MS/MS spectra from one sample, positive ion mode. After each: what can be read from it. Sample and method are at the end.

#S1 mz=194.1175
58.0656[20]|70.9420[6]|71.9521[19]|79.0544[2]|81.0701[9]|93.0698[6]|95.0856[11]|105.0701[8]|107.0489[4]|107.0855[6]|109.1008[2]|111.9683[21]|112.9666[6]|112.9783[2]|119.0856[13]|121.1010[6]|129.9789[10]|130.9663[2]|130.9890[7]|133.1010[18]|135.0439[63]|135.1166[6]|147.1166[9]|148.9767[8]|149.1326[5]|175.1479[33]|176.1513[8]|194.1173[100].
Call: Losses from the precursor: C3H9N to 135.0439, C2H5NO2 to 119.0856. Assigned ions: 135.0439 C8H7O2+, 58.0656 C3H8N+. Likely formula C11H15NO2 ([M+H]+, ion C11H16NO2+). Confidence 0.81. Retention time: 384 s.

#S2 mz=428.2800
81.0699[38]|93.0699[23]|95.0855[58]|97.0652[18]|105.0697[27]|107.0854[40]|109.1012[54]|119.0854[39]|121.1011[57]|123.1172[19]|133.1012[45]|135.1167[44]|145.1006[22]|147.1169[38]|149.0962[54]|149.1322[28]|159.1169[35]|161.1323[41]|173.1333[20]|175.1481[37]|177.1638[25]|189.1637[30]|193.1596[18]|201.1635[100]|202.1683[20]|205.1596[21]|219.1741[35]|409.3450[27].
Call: Candidate ion formulas, none certain: C26H38NO4+ (96% of fragment height). If right, neutral C26H37NO4, [M+H]+. If C26H38NO4+: fragments: 201.1635 C15H21+, 121.1011 C9H13+, 109.1012 C8H13+, 95.0855 C7H11+. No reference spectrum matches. Retention time: 385 s.

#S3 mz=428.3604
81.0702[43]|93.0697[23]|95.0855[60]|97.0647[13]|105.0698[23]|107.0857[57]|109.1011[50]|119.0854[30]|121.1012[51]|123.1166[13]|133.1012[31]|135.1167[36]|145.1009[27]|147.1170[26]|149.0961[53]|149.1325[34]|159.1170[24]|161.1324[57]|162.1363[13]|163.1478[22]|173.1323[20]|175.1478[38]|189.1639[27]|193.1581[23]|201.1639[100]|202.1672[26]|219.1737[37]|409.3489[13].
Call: Composition C29H47O2+; not identified further. What was isolated is the M+1 isotope of that ion. Confidence 0.97. Retention time: 386 s.

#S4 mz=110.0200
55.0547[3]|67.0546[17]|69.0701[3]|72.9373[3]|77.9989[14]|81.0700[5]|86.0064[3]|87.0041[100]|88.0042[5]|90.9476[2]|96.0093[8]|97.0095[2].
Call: No formula scored well. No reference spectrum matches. Retention time: 387 s.

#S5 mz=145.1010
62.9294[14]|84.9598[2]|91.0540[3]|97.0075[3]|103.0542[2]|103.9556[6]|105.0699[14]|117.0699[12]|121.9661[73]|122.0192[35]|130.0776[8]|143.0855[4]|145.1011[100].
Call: Losses from the precursor: C2H4 to 117.0699. Best ion formula, uncertain: C11H13+. May be an in-source fragment. Retention time: 388 s.

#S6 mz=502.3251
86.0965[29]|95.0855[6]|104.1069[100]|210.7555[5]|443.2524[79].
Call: Losses from the precursor: C3H9N to 443.2524. Assigned ions: 443.2524 C21H41NaO6P+, 104.1069 C5H14NO+, 86.0965 C5H12N+. Likely formula C24H50NO6P ([M+Na]+, ion C24H50NNaO6P+). Confidence 0.99. Retention time: 388 s.

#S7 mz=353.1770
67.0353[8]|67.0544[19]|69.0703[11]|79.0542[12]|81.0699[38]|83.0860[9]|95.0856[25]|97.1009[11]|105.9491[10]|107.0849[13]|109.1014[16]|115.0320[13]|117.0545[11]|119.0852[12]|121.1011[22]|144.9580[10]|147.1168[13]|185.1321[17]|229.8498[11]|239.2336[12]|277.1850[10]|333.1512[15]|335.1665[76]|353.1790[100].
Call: Losses from the precursor: H2O to 335.1665. Composition C20H22FN4O+; not identified further. This scan alone may not settle the call. Confidence 0.91. Retention time: 388 s.

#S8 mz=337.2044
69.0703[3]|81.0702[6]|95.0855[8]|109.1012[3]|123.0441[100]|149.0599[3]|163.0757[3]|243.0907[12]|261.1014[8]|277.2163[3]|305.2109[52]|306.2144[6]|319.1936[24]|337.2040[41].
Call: Losses from the precursor: H2O to 319.1936. By mass alone: 123.0441 C7H7O2+, 95.0855 C7H11+, 81.0702 C6H9+. No formula scored well. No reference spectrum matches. Retention time: 394 s.

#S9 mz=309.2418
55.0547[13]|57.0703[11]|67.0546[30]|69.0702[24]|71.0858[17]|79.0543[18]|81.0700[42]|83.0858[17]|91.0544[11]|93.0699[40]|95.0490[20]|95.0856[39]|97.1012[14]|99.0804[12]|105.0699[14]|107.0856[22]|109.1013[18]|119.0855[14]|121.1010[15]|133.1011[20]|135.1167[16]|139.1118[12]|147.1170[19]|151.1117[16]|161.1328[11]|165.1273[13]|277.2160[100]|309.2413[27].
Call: Losses from the precursor: CH4O to 277.2160. Assigned ions: 277.2160 C18H29O2+, 93.0699 C7H9+, 81.0700 C6H9+. Likely the lipid FA 18:3;O methyl ester (C19H32O3, [M+H]+). Confidence 0.73. Retention time: 395 s.

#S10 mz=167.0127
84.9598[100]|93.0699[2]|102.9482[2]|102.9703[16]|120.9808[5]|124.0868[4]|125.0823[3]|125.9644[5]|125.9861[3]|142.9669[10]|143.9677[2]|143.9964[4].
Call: Reads as inorganic or metal-containing ion. Confidence 0.80. Retention time: 395 s.

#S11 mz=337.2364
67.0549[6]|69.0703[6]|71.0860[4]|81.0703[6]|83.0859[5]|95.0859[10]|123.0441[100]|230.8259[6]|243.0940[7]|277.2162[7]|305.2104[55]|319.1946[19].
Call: Losses from the precursor: CH4O to 305.2104. Peaks explained: 305.2104 C19H29O3+, 123.0441 C7H7O2+. Best ion formula, uncertain: C20H33O4+. Confidence 0.52. Retention time: 395 s.
Structure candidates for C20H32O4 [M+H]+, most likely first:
- COC(=O)CCCCCCCCCCCCc1cc(O)cc(O)c1 (in silico) (14%)
- something else (86%)

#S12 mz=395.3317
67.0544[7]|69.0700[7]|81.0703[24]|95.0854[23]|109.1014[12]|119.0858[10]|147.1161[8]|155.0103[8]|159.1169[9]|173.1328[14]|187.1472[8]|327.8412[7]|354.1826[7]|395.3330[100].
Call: Best ion formula, uncertain: C28H43O+. This scan alone may not settle the call. Confidence 0.79. Retention time: 398 s.
Structure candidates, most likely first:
- ergosta-5,7,22,24(28)-tetraen-3beta-ol, C=C(C=CC(C)C1CCC2C3=CC=C4CC(O)CCC4(C)C3CCC21C)C(C)C as [M+H]+ (21%)
- C#CC(C)(O)CCC(C)C1CCC2C3CC=C4CC(C)(O)CCC4(C)C3CCC12C as [M+H-H2O]+ (5%)
- something else (74%)

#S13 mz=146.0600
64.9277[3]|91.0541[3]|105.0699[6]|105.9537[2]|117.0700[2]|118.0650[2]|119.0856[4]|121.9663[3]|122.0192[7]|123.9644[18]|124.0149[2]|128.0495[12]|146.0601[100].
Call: Losses from the precursor: H2O to 128.0495, CO to 118.0650. Fragment formulas: 128.0495 C9H6N+, 118.0650 C8H8N+, 91.0541 C7H7+. Composition C9H8NO+; not identified further. Retention time: 398 s.

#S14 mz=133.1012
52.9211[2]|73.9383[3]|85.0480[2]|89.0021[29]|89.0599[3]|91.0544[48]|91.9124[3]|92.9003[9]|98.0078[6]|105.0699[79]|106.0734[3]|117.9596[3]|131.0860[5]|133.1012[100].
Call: Losses from the precursor: C2H4 to 105.0699, C3H6 to 91.0544. Likely formula C10H14O ([M+H-H2O]+, ion C10H13+). This scan alone may not settle the call. Confidence 0.89. Retention time: 399 s.
Structure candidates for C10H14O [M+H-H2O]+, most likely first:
- 4-tert-Butylphenol, CC(C)(C)c1ccc(O)cc1 (12%)
- p-Cymen-8-ol, Cc1ccc(C(C)(C)O)cc1 (4%)
- Cuminyl alcohol, CC(C)c1ccc(CO)cc1 (3%)
- something else (81%)

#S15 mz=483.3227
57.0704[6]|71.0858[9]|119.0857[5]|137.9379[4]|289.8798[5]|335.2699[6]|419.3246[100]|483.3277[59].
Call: By mass alone: 71.0858 C5H11+, 57.0704 C4H9+. No formula scored well. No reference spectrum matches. Retention time: 399 s.

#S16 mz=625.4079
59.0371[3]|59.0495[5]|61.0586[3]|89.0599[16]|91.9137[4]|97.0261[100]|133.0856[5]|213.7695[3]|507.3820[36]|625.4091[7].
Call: Best ion formula, uncertain: C36H58NaO7+. This scan alone may not settle the call. Confidence 0.81. Retention time: 400 s.

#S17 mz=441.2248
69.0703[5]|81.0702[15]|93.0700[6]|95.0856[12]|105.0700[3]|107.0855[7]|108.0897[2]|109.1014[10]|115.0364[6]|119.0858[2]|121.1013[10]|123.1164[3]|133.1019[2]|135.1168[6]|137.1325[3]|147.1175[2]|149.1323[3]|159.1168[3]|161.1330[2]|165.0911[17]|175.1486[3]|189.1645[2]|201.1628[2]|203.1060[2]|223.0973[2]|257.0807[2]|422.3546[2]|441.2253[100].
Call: Peaks explained: 165.0911 C10H13O2+, 95.0856 C7H11+, 81.0702 C6H9+. Best ion formula, uncertain: C24H34NaO6+. Confidence 0.53. Retention time: 401 s.

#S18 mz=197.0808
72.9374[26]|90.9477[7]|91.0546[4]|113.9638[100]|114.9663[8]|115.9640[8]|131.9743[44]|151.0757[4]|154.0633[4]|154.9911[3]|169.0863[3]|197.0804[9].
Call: Likely formula C10H12O4 ([M+H]+, ion C10H13O4+). Some main peaks are unassigned, so the spectrum may be mixed. Retention time: 401 s.

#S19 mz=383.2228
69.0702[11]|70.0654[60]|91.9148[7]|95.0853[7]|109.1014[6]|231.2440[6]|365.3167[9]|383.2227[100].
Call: By mass alone: 109.1014 C8H13+, 95.0853 C7H11+, 70.0654 C4H8N+, 69.0702 C5H9+. Possible markers: 70.0654 (proline immonium). Candidate ion formulas, none certain: C25H27N4+ (66% of fragment height). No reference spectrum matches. Retention time: 401 s.

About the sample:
Source: Mus musculus
Mass spectrometer: Q Exactive
Preparation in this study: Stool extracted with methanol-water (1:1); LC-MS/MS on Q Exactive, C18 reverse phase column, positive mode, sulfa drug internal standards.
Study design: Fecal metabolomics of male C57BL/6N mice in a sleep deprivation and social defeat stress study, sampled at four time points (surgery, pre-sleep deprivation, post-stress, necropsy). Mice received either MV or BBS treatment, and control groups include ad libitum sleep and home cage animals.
Time: surgery
Strain: C57BL/6N
Extract: methanol-water (1:1)
Method: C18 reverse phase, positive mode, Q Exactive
Latitude and longitude as deposited: 42.06 N, 87.67 W
Material: stool
Sleep: ad libitum
Treatment: BBS (control)
Dataset: ONR Primary - Stool
Accession: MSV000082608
